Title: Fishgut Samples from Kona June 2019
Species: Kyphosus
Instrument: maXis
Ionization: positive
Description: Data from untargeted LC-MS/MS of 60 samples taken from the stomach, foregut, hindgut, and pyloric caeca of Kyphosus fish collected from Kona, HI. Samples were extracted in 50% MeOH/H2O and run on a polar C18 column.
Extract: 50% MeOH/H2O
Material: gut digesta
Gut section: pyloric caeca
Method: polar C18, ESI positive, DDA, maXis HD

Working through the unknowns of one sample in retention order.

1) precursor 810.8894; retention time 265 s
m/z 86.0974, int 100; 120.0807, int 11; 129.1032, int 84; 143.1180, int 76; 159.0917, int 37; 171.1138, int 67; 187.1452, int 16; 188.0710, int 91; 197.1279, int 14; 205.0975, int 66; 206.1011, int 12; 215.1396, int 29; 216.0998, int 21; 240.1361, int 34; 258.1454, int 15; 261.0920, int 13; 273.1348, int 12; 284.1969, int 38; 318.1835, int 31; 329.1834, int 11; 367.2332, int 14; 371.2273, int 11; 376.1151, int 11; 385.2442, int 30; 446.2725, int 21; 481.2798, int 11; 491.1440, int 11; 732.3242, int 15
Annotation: Small ions: 159.0917 C10H11N2+, 86.0974 C5H12N+. Commonly read as 159.0917 (tryptophan immonium), 86.0974 (leucine or isoleucine immonium), though other structures fit.

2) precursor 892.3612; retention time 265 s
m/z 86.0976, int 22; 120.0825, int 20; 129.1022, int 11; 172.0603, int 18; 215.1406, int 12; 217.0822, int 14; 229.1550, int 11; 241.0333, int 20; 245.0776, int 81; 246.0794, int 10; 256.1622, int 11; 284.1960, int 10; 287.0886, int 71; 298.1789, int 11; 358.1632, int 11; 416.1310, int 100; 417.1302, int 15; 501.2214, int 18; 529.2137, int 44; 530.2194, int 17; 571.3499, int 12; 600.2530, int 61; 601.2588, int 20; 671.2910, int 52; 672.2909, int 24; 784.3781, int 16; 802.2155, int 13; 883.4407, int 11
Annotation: Small ions: 86.0976 C5H12N+. Commonly read as 86.0976 (leucine or isoleucine immonium), though other structures fit.

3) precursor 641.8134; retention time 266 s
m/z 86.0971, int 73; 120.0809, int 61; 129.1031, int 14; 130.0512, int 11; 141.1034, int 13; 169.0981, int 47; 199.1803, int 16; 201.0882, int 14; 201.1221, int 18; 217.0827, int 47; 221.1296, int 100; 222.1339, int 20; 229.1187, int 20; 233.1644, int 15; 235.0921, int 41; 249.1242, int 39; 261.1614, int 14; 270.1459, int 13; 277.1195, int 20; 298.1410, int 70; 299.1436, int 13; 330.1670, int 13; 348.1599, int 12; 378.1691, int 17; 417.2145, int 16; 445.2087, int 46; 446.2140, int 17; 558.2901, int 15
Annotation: Small ions: 141.1034 C7H13N2O+, 130.0512 C5H8NO3+, 86.0971 C5H12N+. Commonly read as 86.0971 (leucine or isoleucine immonium), though other structures fit.

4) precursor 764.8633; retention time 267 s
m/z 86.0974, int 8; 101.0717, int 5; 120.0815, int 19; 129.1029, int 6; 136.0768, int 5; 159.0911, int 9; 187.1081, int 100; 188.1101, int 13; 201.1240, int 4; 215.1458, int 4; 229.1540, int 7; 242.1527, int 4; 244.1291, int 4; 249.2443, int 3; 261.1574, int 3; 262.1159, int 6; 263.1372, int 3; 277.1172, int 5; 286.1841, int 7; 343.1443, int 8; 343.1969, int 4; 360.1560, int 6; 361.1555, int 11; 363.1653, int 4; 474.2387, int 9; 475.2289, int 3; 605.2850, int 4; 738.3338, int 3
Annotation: Small ions: 101.0717 C4H9N2O+, 86.0974 C5H12N+.

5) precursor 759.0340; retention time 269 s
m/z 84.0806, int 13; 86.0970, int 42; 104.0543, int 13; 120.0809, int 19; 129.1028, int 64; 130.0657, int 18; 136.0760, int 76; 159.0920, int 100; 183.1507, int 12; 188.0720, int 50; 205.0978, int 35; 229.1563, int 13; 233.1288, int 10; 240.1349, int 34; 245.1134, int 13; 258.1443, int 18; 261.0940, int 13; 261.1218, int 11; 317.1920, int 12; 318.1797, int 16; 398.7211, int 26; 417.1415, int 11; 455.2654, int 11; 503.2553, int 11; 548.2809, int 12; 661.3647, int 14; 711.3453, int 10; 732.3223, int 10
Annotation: Small ions: 159.0920 C10H11N2+, 130.0657 C9H8N+, 86.0970 C5H12N+, 84.0806 C5H10N+. Commonly read as 159.0920 (tryptophan immonium), 130.0657 (indole methylene), 86.0970 (leucine or isoleucine immonium), though other structures fit.

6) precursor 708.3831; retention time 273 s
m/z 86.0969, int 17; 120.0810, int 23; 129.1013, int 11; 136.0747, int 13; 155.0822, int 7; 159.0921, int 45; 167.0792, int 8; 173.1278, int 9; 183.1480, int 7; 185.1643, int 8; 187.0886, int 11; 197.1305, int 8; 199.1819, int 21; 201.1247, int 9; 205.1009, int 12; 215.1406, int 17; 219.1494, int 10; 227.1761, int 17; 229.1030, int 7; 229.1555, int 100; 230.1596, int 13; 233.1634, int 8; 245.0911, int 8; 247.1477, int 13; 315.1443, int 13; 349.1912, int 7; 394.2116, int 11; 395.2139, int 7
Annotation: Small ions: 159.0921 C10H11N2+, 86.0969 C5H12N+. Commonly read as 159.0921 (tryptophan immonium), 86.0969 (leucine or isoleucine immonium), though other structures fit.

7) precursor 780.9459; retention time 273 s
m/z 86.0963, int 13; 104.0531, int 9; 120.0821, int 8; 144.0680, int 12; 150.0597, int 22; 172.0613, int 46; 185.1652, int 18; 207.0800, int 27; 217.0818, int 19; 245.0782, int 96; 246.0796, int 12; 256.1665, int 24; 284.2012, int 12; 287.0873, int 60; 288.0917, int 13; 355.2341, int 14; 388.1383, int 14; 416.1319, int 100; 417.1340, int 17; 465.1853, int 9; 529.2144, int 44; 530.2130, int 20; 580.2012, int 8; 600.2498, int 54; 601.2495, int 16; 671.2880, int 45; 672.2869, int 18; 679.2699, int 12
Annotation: Small ions: 86.0963 C5H12N+.

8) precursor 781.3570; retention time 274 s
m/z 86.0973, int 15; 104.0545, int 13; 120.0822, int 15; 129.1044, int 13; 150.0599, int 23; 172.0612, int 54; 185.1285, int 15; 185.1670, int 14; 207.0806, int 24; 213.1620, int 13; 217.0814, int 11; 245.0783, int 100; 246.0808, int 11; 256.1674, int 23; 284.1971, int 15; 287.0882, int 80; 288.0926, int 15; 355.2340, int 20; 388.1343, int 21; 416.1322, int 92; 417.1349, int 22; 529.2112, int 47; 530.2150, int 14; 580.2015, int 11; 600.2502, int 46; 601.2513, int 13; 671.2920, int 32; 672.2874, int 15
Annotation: Small ions: 86.0973 C5H12N+. Commonly read as 86.0973 (leucine or isoleucine immonium), though other structures fit.

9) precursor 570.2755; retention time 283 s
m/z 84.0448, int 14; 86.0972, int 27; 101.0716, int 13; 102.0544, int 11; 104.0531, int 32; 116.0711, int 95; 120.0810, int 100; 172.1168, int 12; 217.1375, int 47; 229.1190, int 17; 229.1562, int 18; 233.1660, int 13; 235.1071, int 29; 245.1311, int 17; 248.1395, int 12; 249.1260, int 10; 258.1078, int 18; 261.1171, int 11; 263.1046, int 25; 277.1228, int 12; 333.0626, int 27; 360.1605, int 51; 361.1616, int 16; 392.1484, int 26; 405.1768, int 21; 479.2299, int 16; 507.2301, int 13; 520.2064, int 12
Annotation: Small ions: 116.0711 C5H10NO2+, 102.0544 C4H8NO2+, 101.0716 C4H9N2O+, 86.0972 C5H12N+, 84.0448 C4H6NO+. Commonly read as 86.0972 (leucine or isoleucine immonium), though other structures fit.

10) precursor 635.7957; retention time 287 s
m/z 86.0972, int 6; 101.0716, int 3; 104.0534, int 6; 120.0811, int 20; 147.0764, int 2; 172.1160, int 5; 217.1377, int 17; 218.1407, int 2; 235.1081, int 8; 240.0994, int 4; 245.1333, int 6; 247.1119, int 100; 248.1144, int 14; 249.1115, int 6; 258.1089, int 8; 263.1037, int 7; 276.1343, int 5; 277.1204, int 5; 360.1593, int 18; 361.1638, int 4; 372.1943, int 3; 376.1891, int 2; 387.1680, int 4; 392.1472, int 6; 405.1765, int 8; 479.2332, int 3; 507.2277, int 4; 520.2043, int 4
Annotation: Small ions: 86.0972 C5H12N+.

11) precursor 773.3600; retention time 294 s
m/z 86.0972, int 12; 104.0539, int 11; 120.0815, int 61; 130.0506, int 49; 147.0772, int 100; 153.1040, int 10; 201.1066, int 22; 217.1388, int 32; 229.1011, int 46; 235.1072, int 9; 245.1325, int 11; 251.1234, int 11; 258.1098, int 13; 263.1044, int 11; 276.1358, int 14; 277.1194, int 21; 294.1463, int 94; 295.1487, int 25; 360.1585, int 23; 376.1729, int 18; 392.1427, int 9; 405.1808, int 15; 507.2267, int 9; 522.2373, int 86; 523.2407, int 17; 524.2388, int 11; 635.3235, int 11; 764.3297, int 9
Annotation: Small ions: 153.1040 C8H13N2O+, 130.0506 C5H8NO3+, 86.0972 C5H12N+.

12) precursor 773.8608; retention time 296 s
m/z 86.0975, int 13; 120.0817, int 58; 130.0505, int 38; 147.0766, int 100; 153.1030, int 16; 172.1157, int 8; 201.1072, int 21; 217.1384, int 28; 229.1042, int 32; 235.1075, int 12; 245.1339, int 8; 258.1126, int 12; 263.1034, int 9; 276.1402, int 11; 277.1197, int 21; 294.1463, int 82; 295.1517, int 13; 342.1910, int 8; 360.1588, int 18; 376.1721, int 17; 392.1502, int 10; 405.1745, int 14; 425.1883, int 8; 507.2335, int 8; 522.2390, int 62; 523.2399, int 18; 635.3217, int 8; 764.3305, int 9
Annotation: Small ions: 147.0766 C5H11N2O3+, 130.0505 C5H8NO3+, 86.0975 C5H12N+.

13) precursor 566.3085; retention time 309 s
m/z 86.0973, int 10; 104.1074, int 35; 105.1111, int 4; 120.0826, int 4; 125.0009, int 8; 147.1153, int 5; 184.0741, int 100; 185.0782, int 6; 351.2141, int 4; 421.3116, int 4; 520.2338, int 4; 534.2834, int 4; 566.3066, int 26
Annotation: Best ion formula, uncertain: C26H49NO10P+. Confidence 0.63.
Assigned peaks: 86.0973 = C5H12N+; 104.1074 = C5H14NO+; 125.0009 = C2H6O4P+; 184.0741 = C5H15NO4P+; 421.3116 = C22H46O5P+; 566.3066 = C26H49NO10P+ (precursor)

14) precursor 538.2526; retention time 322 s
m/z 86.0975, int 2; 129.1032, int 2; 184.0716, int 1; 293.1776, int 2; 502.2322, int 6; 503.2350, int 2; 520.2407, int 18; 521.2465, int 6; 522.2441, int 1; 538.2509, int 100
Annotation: Precursor loses 2 H2O to 502.2322. Small ions: 86.0975 C5H12N+.

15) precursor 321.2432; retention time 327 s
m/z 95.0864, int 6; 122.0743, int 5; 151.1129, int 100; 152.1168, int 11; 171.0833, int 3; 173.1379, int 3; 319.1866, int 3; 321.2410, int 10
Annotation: Likely formula C20H32O3 ([M+H]+, ion C20H33O3+). Confidence 0.86.
Possible structures for C20H32O3 [M+H]+ (probability): 11-(3,4-dimethyl-5-propylfuran-2-yl)undec-10-enoic acid, CCCc1oc(C=CCCCCCCCCC(=O)O)c(C)c1C, p=0.36; other, p=0.64
Assigned peaks: 95.0864 = C7H11+; 151.1129 = C10H15O+; 321.2410 = C20H33O3+ (precursor)

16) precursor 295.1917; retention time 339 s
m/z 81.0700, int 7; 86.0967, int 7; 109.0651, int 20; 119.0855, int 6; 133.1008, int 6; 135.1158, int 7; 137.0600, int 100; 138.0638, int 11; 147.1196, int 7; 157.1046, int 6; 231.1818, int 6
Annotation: Candidate ion formulas, none certain: C17H27O4+ 0.64. If right, neutral C17H26O4, [M+H]+. If C17H27O4+: main product ions: 137.0600 C8H9O2+, 133.1008 C10H13+, 119.0855 C9H11+, 109.0651 C7H9O+, 81.0700 C6H9+.

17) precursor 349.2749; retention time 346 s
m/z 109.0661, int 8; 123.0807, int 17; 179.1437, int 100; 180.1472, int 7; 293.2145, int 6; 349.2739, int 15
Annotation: Tentatively 12,15-Epoxy-13,14-dimethyleicosa-10,12,14-trienoic acid, CCCCCc1oc(C=CCCCCCCCCC(=O)O)c(C)c1C or a related isomer (C22H36O3, [M+H]+). Confidence 0.51.
Possible structures for C22H36O3 [M+H]+ (probability): 12,15-Epoxy-13,14-dimethyleicosa-10,12,14-trienoic acid, CCCCCc1oc(C=CCCCCCCCCC(=O)O)c(C)c1C, p=0.32; 10-(4-octylfuran-3-yl)dec-8-enoic acid, CCCCCCCCc1cocc1CC=CCCCCCCC(=O)O, p=0.04; other, p=0.64
Assigned peaks: 109.0661 = C7H9O+; 123.0807 = C8H11O+; 179.1437 = C12H19O+; 293.2145 = C18H29O3+ (C4H8 lost); 349.2739 = C22H37O3+ (precursor)

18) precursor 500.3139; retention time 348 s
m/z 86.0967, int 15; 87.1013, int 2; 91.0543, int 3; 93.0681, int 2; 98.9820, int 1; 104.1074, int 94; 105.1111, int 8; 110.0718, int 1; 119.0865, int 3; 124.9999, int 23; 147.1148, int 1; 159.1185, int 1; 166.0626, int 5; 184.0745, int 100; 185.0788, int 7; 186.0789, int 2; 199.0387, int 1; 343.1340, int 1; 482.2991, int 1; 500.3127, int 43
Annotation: Composition C26H47NO6P+; not identified further. Confidence 0.97.
Assigned peaks: 86.0967 = C5H12N+; 104.1074 = C5H14NO+; 124.9999 = C2H6O4P+; 166.0626 = C5H13NO3P+; 184.0745 = C5H15NO4P+; 500.3127 = C26H47NO6P+ (precursor)

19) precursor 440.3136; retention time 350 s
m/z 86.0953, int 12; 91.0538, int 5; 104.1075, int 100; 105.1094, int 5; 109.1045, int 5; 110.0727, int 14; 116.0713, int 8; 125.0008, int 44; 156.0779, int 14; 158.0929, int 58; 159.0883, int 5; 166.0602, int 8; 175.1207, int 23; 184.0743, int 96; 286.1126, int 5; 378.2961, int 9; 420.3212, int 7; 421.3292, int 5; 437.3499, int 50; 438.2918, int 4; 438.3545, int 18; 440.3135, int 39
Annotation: Small ions: 116.0713 C5H10NO2+, 104.1075 C5H14NO+. Commonly read as 104.1075 (choline), though other structures fit.
